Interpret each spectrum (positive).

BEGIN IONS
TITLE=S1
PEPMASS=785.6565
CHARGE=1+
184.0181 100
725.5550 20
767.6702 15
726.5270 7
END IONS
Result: Ion formula probably C45H90N2O6P+. This scan alone may not settle the call. Retention 22.4 min.

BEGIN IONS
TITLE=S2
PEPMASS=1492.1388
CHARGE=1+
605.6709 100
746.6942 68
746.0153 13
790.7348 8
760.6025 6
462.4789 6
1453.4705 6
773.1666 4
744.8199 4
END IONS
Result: Ion formula probably C82H161N2O16P2+. This ion alone may not settle the call. Much of the strong signal is not assigned to this ion. Retention 22.5 min.

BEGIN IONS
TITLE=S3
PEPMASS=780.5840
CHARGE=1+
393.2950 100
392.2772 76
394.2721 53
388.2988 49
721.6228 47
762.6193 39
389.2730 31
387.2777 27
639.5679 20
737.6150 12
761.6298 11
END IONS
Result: Ion formula probably C45H81NO7P+. The selected precursor is its M+2 isotope peak. Retention 22.1 min.

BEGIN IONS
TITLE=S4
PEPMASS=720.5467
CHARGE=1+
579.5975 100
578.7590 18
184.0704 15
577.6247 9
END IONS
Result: Ion formula probably C39H77NO8P+. The selected precursor is its M+2 isotope peak. Retention 21.1 min.

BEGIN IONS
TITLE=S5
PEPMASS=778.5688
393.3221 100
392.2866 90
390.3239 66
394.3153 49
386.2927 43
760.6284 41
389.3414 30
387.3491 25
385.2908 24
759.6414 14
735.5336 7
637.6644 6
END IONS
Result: Ion formula probably C45H79NO7P+. The selected precursor is its M+2 isotope peak. Retention 21.7 min.

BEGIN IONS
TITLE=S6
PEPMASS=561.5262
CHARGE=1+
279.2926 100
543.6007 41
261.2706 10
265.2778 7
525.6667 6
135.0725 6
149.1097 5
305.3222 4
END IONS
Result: Ion formula probably C37H69O3+. This scan alone may not settle the call. Much of the strong signal is not assigned to this ion. Retention 21.9 min.

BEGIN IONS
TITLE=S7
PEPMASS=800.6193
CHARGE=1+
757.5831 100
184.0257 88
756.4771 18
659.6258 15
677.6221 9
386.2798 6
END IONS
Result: Ion formula probably C45H87NO8P+. This scan alone may not settle the call. Much of the strong signal is not assigned to this ion. Retention 21.8 min.

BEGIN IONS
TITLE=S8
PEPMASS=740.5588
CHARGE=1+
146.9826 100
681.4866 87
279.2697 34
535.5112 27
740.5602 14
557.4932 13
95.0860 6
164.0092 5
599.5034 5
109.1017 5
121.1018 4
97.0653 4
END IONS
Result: Ion C40H80NNaO7P+, likely [M+Na]+ of C40H80NO7P; structure open. Retention 21.4 min.

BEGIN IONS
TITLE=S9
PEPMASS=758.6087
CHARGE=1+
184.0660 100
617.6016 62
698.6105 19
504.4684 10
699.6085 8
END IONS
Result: Tentatively the lipid PE 38:0 (C43H86NO8P, [M+H-H2O]+). Retention 22.0 min.

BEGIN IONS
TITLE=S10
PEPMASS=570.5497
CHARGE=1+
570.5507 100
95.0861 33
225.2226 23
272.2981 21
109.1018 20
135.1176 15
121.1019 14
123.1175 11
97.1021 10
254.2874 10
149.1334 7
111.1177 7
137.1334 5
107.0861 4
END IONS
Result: Small ions: 135.1176 C10H15+, 109.1018 C8H13+, 95.0861 C7H11+. Retention 22.8 min.

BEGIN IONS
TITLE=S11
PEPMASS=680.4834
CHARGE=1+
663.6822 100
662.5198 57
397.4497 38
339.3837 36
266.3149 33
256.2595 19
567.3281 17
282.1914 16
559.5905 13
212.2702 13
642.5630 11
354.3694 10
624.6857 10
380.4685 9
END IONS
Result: Composition C42H67NO4P+; not identified further. This ion alone may not settle the call. Much of the strong signal is not assigned to this ion. Retention 21.3 min.

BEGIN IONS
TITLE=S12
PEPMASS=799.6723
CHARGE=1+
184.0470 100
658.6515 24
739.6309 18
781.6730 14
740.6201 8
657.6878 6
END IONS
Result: Ion formula probably C46H92N2O6P+. This scan alone may not settle the call. Retention 22.8 min.

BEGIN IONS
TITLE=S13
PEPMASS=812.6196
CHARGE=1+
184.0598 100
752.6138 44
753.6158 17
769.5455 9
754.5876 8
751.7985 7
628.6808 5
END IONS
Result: Ion formula probably C46H87NO8P+. Retention 22.0 min.

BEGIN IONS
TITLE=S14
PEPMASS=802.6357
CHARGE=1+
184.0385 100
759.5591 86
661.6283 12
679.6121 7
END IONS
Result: Tentatively the lipid PE 40:1 (C45H88NO8P, [M+H]+). Retention 22.7 min.

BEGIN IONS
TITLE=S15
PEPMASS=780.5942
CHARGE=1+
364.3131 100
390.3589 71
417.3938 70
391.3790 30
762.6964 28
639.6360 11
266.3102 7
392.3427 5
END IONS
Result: Tentatively the lipid PE 40:3 (C45H84NO8P, [M+H-H2O]+). This scan alone may not settle the call. Retention 22.7 min.

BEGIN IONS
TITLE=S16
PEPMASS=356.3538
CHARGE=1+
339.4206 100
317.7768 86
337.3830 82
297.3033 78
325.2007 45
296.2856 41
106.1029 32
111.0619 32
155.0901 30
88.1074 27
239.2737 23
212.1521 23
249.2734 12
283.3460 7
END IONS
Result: Composition C22H46NO2+; not identified further. Retention 22.4 min.

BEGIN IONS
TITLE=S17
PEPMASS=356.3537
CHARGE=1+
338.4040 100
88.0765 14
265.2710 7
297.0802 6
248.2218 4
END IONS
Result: Ion formula probably C22H46NO2+. Much of the strong signal is not assigned to this ion. Retention 21.4 min.

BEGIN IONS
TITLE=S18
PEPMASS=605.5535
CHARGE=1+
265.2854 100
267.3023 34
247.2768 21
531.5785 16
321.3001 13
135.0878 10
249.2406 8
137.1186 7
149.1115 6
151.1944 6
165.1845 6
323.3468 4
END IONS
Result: Ion formula probably C39H73O4+. This scan alone may not settle the call. Much of the strong signal is not assigned to this ion. Retention 22.5 min.

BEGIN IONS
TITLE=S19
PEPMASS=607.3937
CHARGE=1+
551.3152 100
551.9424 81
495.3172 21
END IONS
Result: Ion formula probably C38H56O4P+. This scan alone may not settle the call. Much of the strong signal is not assigned to this ion. Retention 21.4 min.

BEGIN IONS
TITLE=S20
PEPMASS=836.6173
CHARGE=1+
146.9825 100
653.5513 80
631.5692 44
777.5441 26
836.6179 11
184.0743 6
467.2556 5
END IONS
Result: Ion C46H88NNaO8P+, likely [M+Na]+ of C46H88NO8P; structure open. Class: Glycerophospholipids. This scan alone may not settle the call. Retention 22.3 min.

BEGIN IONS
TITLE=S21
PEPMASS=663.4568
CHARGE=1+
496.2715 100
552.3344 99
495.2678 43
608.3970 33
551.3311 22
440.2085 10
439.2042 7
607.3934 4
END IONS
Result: [M+H]+ of C42H63O4P, probably Tris(2,4-di-tert-butylphenyl)phosphate, CC(C)(C)c1ccc(OP(=O)(Oc2ccc(C(C)(C)C)cc2C(C)(C)C)Oc2ccc(C(C)(C)C)cc2C(C)(C)C)c(C(C)(C)C)c1. Retention 21.3 min.

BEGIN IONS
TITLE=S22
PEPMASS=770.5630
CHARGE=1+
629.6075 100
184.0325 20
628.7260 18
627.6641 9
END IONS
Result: Ion formula probably C43H79NO8P+. The selected precursor is its M+2 isotope peak. Retention 21.2 min.

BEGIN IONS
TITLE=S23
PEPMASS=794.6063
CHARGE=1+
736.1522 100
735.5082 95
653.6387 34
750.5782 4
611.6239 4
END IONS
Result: Composition C44H86NNaO7P+; not identified further. This scan alone may not settle the call. Much of the strong signal is not assigned to this ion. Retention 21.9 min.

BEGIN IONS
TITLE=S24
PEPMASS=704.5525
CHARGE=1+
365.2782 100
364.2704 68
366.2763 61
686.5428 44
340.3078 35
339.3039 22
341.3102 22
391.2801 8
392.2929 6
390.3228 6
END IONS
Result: Composition C39H77NO7P+; not identified further. The selected precursor is its M+2 isotope peak. Retention 21.9 min.

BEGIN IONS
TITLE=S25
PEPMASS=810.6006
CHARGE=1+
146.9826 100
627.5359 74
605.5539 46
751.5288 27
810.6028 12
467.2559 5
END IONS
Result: Ion formula probably C44H86NNaO8P+. This scan alone may not settle the call. Retention 22.3 min.

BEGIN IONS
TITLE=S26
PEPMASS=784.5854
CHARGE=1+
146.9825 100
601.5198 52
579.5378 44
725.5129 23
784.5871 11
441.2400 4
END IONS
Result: Ion formula probably C42H84NNaO8P+. Class: Glycerophospholipids. Retention 22.1 min.

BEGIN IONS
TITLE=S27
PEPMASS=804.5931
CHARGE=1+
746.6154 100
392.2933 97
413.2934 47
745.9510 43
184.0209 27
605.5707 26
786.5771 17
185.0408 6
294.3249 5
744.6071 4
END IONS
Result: Ion formula probably C47H83NO7P+. This scan alone may not settle the call. Retention 22.5 min.

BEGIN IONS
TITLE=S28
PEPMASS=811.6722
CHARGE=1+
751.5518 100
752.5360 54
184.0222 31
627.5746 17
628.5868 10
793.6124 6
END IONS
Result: Ion formula probably C47H92N2O6P+. This scan alone may not settle the call. Much of the strong signal is not assigned to this ion. Retention 22.4 min.

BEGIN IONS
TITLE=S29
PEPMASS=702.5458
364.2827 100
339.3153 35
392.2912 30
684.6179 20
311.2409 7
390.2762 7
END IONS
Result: Ion formula probably C39H77NO7P+. This scan alone may not settle the call. Retention 22.1 min.

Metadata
Species: Homo sapiens
Instrument: LTQ Orbitrap Velos
Time: 48 h
Treatment: viral protein orf8 plasmid
Material: cells
Strain: HEK293T
Title: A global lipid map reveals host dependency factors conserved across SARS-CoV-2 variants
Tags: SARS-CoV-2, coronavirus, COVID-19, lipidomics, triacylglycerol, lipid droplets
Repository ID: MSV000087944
